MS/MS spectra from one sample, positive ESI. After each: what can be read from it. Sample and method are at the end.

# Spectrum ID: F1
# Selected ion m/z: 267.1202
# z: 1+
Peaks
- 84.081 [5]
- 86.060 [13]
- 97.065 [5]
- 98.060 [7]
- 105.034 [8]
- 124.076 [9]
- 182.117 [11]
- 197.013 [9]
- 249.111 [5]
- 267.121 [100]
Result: Fragments with one fitting formula: 124.076 C7H10NO+, 98.060 C5H8NO+, 97.065 C6H9O+, 86.060 C4H8NO+, 84.081 C5H10N+. Retention 2.1 min.

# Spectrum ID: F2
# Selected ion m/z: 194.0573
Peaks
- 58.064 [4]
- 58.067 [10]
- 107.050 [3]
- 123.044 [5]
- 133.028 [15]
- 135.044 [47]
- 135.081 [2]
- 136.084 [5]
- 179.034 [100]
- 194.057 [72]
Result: Probably not a sample metabolite as such: calcium adduct ion, CaC4H14N2O4+. Estimated probability 0.63. Retention 2.2 min.

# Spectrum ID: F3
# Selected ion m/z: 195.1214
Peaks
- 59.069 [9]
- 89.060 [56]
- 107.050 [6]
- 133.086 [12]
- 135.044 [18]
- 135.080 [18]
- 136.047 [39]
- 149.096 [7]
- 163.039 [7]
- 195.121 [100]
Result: Neutral losses: C3H9N to 136.047. Fragments with one fitting formula: 133.086 C6H13O3+, 89.060 C4H9O2+. Retention 1.8 min.

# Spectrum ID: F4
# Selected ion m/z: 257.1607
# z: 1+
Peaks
- 56.050 [3]
- 60.056 [4]
- 86.035 [34]
- 109.101 [5] <C8H13+>
- 133.065 [2]
- 137.060 [3]
- 154.123 [33] <C9H16NO+>
- 172.133 [100] <C9H18NO2+>
- 239.126 [3]
- 257.162 [9] <precursor>
Result: Tentative composition C11H21N4O3+. This ion alone may not settle the call. Estimated probability 0.67. Retention 2.2 min.

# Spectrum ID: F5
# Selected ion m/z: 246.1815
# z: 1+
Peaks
- 60.056 [100]
- 85.029 [5] <C4H5O2+>
- 100.087 [18] <C4H10N3+>
- 111.081 [5] <C7H11O+>
- 115.075 [6] <C6H11O2+>
- 131.964 [5]
- 170.129 [8] <C8H16N3O+>
- 186.112 [6] <C9H16NO3+>
- 214.155 [15] <C10H20N3O2+>
- 246.182 [8] <precursor>
Result: Tentative composition C11H24N3O3+. This ion alone may not settle the call. Estimated probability 0.54. Retention 2.0 min.

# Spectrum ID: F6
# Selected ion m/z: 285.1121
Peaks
- 99.902 [4]
- 142.169 [5]
- 161.060 [23] <C10H9O2+>
- 193.064 [9] <C14H9O+>
- 210.067 [6]
- 221.059 [19] <C15H9O2+>
- 225.091 [47] <C15H13O2+>
- 253.086 [100] <C16H13O3+>
- 267.155 [7]
- 285.111 [69] <precursor>
Result: [M+H-H2O]+ of C17H18O5; a weak lead is guaiacyl chalcone, COc1cc(C=CC(O)c2ccc(O)c(OC)c2)ccc1O or something close to it. Estimated probability 0.51. Retention 2.1 min.
Candidates, with the chance of each: guaiacyl chalcone, COc1cc(C=CC(O)c2ccc(O)c(OC)c2)ccc1O as [M+H-H2O]+: 0.48 | COc1cc(C=C=Cc2ccc(O)c(OC)c2)ccc1O as [M+H]+: 0.04 | something else: 0.48

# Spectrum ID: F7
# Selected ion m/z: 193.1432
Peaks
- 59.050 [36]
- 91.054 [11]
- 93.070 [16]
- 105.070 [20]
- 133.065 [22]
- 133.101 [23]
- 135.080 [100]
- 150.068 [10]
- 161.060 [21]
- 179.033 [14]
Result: Likely formula C9H20O4 ([M+H]+, ion C9H21O4+). Retention 2.1 min.

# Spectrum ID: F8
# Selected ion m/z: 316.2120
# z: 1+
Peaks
- 85.065 [6] <C5H9O+>
- 101.060 [6] <C5H9O2+>
- 102.091 [5] <C5H12NO+>
- 116.107 [7] <C6H14NO+>
- 123.116 [8] <C9H15+>
- 159.065 [28] <C7H11O4+>
- 176.092 [25] <C7H14NO4+>
- 184.168 [6]
- 216.123 [98] <C10H18NO4+>
- 316.213 [100] <precursor>
Result: [M+H]+ of C16H29NO5; best candidate, uncertain: COC(=O)CCC(=O)OCCN1C(C)(C)CC(O)CC1(C)C. Estimated probability 0.64. Retention 1.6 min.
Candidates for C16H29NO5 [M+H]+, with the chance of each: COC(=O)CCC(=O)OCCN1C(C)(C)CC(O)CC1(C)C: 0.64 | C=C(CC(=O)OC)OOCCN1C(C)(C)CC(O)CC1(C)C: 0.06 | COC(=O)CCC(=O)OCCN1C(C)(C)CCC(O)C1(C)C: 0.03 | something else: 0.27

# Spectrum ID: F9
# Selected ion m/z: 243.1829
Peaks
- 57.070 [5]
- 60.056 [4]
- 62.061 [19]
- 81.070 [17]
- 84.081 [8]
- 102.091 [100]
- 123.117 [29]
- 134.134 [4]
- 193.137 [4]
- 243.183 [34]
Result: Fragments with one fitting formula: 123.117 C9H15+, 102.091 C5H12NO+, 84.081 C5H10N+, 81.070 C6H9+, 62.061 C2H8NO+. Retention 1.7 min.

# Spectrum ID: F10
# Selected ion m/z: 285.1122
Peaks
- 116.131 [6]
- 130.153 [6]
- 161.059 [34] <C10H9O2+>
- 165.071 [9]
- 193.063 [7]
- 221.060 [12] <C15H9O2+>
- 225.091 [63] <C15H13O2+>
- 238.061 [11]
- 253.086 [100] <C16H13O3+>
- 285.112 [74] <precursor>
Result: [M+H-H2O]+ of C17H18O5; a weak lead is guaiacyl chalcone, COc1cc(C=CC(O)c2ccc(O)c(OC)c2)ccc1O or something close to it. Estimated probability 0.51. Retention 1.7 min.
Candidates, with the chance of each: guaiacyl chalcone, COc1cc(C=CC(O)c2ccc(O)c(OC)c2)ccc1O as [M+H-H2O]+: 0.48 | COc1cc(C=C=Cc2ccc(O)c(OC)c2)ccc1O as [M+H]+: 0.04 | something else: 0.48

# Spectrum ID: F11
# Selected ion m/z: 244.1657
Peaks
- 60.056 [24]
- 62.060 [11] <C2H8NO+>
- 81.070 [9] <C6H9+>
- 102.091 [100] <C5H12NO+>
- 103.095 [19]
- 123.117 [24] <C9H15+>
- 124.120 [18]
- 170.118 [36] <C9H16NO2+>
- 212.139 [36] <C10H18N3O2+>
- 244.167 [17] <precursor>
Result: Tentative composition C11H22N3O3+. Estimated probability 0.51. Retention 1.8 min.

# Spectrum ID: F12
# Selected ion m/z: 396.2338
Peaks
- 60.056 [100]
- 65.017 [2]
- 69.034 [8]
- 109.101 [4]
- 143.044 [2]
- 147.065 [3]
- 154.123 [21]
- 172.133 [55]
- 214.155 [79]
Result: Ranked ion formulas (unconfirmed): C16H34N3O8+ (93% of fragment height). Fragments with one fitting formula: 172.133 C9H18NO2+, 154.123 C9H16NO+, 69.034 C4H5O+. Retention 2.1 min.

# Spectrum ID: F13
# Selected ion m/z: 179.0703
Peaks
- 71.049 [5] <C4H7O+>
- 91.054 [8] <C7H7+>
- 119.049 [42] <C8H7O+>
- 119.086 [8]
- 121.065 [5] <C8H9O+>
- 133.101 [8]
- 137.096 [6]
- 147.044 [100] <C9H7O2+>
- 161.096 [8]
- 179.070 [11] <precursor>
Result: [M+H]+ of C10H10O3; a weak lead is Methyl 4-hydroxycinnamate, COC(=O)C=Cc1ccc(O)cc1 or something close to it. Estimated probability 0.51. Retention 1.7 min.
Candidates for C10H10O3 [M+H]+, with the chance of each: Methyl 4-hydroxycinnamate, COC(=O)C=Cc1ccc(O)cc1: 0.38 | Coniferyl aldehyde, COc1cc(C=CC=O)ccc1O: 0.07 | something else: 0.55

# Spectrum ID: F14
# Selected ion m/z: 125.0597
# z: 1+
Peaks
- 55.935 [68]
- 69.034 [28] <C4H5O+>
- 79.054 [30] <C6H7+>
- 83.049 [24] <C5H7O+>
- 84.960 [67]
- 97.065 [33] <C6H9O+>
- 107.086 [25]
- 110.036 [48] <C6H6O2+•>
- 111.044 [29] <C6H7O2+>
- 125.060 [100] <precursor>
Result: Ion formula C7H9O2+; adduct and structure open. Class: Phenols. Possibly formed in the source. Estimated probability 1.00. Retention 2.0 min.

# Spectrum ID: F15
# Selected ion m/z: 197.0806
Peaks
- 55.018 [2]
- 73.029 [26] <C3H5O2+>
- 109.065 [3]
- 125.060 [23] <C7H9O2+>
- 137.060 [5] <C8H9O2+>
- 151.039 [100] <C8H7O3+>
- 151.074 [3]
- 179.070 [30] <C10H11O3+>
- 182.057 [8]
- 197.081 [10] <precursor>
Result: [M+H]+ of C10H12O4; best candidate, uncertain: beta-Hydroxypropiovanillone, COc1cc(C(=O)CCO)ccc1O. Class: Organooxygen compounds. Estimated probability 0.58. Retention 2.1 min.
Candidates for C10H12O4 [M+H]+, with the chance of each: beta-Hydroxypropiovanillone, COc1cc(C(=O)CCO)ccc1O: 0.58 | 3-hydroxy-1-(3-hydroxy-4-methoxyphenyl)propan-1-one, COc1ccc(C(=O)CCO)cc1O: 0.03 | something else: 0.39

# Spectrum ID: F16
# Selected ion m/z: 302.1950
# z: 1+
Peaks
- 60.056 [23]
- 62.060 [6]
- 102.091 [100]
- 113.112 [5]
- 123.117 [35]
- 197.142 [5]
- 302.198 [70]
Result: Fragments with one fitting formula: 123.117 C9H15+, 102.091 C5H12NO+, 62.060 C2H8NO+. Retention 2.0 min.

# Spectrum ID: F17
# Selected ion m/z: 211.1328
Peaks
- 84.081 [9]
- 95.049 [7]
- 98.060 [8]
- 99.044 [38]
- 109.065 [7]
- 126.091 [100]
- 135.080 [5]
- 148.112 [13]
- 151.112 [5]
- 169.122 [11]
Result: Likely formula C12H18O3 ([M+H]+, ion C12H19O3+). Retention 2.0 min.

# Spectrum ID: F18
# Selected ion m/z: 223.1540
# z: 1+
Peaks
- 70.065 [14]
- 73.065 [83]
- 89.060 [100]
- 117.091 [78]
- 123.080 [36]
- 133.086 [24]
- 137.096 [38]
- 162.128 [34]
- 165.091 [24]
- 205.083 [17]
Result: Fragments with one fitting formula: 133.086 C6H13O3+, 117.091 C6H13O2+, 89.060 C4H9O2+, 73.065 C4H9O+, 70.065 C4H8N+. Retention 2.3 min.

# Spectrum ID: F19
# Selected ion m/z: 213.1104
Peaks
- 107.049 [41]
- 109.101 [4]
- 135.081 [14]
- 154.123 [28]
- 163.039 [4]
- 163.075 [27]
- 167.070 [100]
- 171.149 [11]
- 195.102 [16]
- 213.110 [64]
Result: Fragments with one fitting formula: 135.081 C9H11O+, 107.049 C7H7O+. Retention 2.1 min.

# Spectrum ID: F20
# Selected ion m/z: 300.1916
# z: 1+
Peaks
- 57.034 [7] <C3H5O+>
- 60.056 [66]
- 71.049 [7] <C4H7O+>
- 140.082 [12] <C6H10N3O+>
- 143.107 [8] <C8H15O2+>
- 205.121 [8] <C13H17O2+>
- 223.133 [12] <C13H19O3+>
- 268.070 [13]
- 282.182 [40] <C14H24N3O3+>
- 300.192 [100] <precursor>
Result: Likely formula C14H25N3O4 ([M+H]+, ion C14H26N3O4+). A better scan would help confirm this. Estimated probability 0.71. Retention 2.0 min.

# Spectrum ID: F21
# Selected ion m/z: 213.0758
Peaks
- 107.049 [59] <C7H7O+>
- 123.044 [10] <C7H7O2+>
- 135.044 [22] <C8H7O2+ methylenedioxybenzyl or methoxybenzoyl>
- 140.047 [100] <C7H8O3+•>
- 155.070 [98] <C8H11O3+ (*c1cc(OC)c(O)c(OC)c1)>
- 163.039 [100] <C9H7O3+>
- 167.071 [17] <C9H11O3+>
- 195.065 [10] <C10H11O4+>
- 195.099 [11]
- 213.076 [13] <precursor>
Result: [M+H]+ of C10H12O5, probably Danielone, COc1cc(C(=O)CO)cc(OC)c1O. Class: Organooxygen compounds. Estimated probability 0.75. Retention 1.9 min.
Candidates for C10H12O5 [M+H]+, with the chance of each: Danielone, COc1cc(C(=O)CO)cc(OC)c1O: 0.75 | something else: 0.25

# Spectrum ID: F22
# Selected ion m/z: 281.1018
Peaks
- 55.018 [42] <C3H3O+>
- 81.034 [46] <C5H5O+>
- 136.062 [12]
- 191.071 [13] <C11H11O3+>
- 206.057 [23] <C11H10O4+•>
- 221.080 [42] <C12H13O4+>
- 223.094 [19]
- 263.092 [100] <C14H15O5+>
- 263.118 [18]
- 281.101 [34] <precursor>
Result: Tentative composition C14H17O6+. A better scan would help confirm this. Estimated probability 0.81. Retention 2.0 min.

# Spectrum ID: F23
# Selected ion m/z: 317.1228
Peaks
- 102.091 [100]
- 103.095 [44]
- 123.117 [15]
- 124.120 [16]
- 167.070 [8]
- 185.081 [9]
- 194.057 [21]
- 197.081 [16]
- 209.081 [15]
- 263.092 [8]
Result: Likely formula C14H20O8 ([M+H]+, ion C14H21O8+). Much of the strong signal is not assigned to this ion. Retention 2.2 min.

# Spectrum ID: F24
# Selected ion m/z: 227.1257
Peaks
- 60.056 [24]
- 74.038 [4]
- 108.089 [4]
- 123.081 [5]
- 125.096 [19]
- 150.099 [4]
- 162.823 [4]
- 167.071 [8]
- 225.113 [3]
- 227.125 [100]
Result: Unknown. Retention 1.9 min.

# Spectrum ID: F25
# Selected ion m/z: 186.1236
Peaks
- 60.056 [100]
- 71.086 [14] <C5H11+>
- 99.080 [13] <C6H11O+>
- 125.060 [6] <C7H9O2+>
- 126.063 [22]
- 153.055 [7]
- 154.058 [58]
- 155.066 [18]
- 158.129 [8] <C7H16N3O+>
- 186.124 [20] <precursor>
Result: Likely formula C8H15N3O2 ([M+H]+, ion C8H16N3O2+). Estimated probability 0.76. Retention 2.0 min.

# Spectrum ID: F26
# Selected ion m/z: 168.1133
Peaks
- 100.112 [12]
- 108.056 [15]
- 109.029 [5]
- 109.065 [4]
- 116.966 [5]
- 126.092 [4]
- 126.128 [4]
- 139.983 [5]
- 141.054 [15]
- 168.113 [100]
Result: Tentative composition C8H14N3O+. This ion alone may not settle the call. Retention 1.7 min.

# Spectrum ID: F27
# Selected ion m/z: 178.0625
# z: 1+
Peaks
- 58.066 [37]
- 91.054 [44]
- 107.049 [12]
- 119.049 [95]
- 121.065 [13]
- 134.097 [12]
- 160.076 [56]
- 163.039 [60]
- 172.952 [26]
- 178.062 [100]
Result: Probably not a sample metabolite as such: calcium adduct ion, CaC4H14N2O3+. Estimated probability 0.57. Retention 2.2 min.

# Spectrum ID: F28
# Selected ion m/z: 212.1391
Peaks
- 86.071 [9] <C3H8N3+>
- 99.044 [24] <C5H7O2+>
- 100.047 [16]
- 152.107 [11] <C9H14NO+>
- 153.091 [9] <C9H13O2+>
- 166.134 [32] <C9H16N3+>
- 170.116 [35]
- 180.114 [9] <C9H14N3O+>
- 194.129 [15] <C10H16N3O+>
- 212.140 [100] <precursor>
Result: Tentative composition C10H18N3O2+. This ion alone may not settle the call. Estimated probability 0.86. Retention 2.2 min.

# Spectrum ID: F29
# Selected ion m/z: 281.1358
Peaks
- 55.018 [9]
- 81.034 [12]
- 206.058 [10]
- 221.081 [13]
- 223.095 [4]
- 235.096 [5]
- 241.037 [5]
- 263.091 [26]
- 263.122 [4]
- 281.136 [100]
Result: Tentative composition C13H22NaO5+. This ion alone may not settle the call. Retention 2.1 min.

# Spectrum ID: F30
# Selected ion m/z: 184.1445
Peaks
- 60.056 [100]
- 83.050 [4]
- 110.036 [4]
- 125.060 [25]
- 125.096 [62] <C8H13O+>
- 142.122 [4] <C8H16NO+>
- 153.055 [61]
- 154.062 [17]
- 169.050 [16]
- 184.144 [36] <precursor>
Result: Likely formula C9H17N3O ([M+H]+, ion C9H18N3O+). Estimated probability 0.86. Retention 2.2 min.

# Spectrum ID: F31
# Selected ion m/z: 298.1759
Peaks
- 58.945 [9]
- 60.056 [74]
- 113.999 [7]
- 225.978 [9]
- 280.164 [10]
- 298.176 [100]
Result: Tentative composition C14H24N3O4+. A better scan would help confirm this. Estimated probability 0.78. Retention 2.0 min.

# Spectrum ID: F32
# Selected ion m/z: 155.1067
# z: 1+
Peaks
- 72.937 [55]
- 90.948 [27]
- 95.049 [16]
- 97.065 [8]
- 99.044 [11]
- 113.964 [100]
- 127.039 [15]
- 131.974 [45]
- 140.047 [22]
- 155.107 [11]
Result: Likely formula C9H14O2 ([M+H]+, ion C9H15O2+). Much of the strong signal is not assigned to this ion. Retention 1.8 min.

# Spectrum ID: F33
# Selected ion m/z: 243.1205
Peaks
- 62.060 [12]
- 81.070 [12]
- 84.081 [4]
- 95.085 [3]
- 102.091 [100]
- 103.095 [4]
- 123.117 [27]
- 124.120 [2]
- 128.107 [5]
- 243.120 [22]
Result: Fragments with one fitting formula: 102.091 C5H12NO+, 81.070 C6H9+, 62.060 C2H8NO+. Retention 1.8 min.

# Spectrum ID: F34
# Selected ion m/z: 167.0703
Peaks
- 79.055 [4] <C6H7+>
- 81.070 [4] <C6H9+>
- 84.960 [5]
- 107.085 [10]
- 109.065 [11] <C7H9O+>
- 121.101 [4]
- 123.044 [7] <C7H7O2+>
- 125.096 [5]
- 149.096 [7]
- 167.070 [100] <precursor>
Result: Likely formula C9H10O3 ([M+H]+, ion C9H11O3+). Estimated probability 0.82. Retention 1.6 min.

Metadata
Source given for the study: environmental samples
Acquired on: Q Exactive
Preparation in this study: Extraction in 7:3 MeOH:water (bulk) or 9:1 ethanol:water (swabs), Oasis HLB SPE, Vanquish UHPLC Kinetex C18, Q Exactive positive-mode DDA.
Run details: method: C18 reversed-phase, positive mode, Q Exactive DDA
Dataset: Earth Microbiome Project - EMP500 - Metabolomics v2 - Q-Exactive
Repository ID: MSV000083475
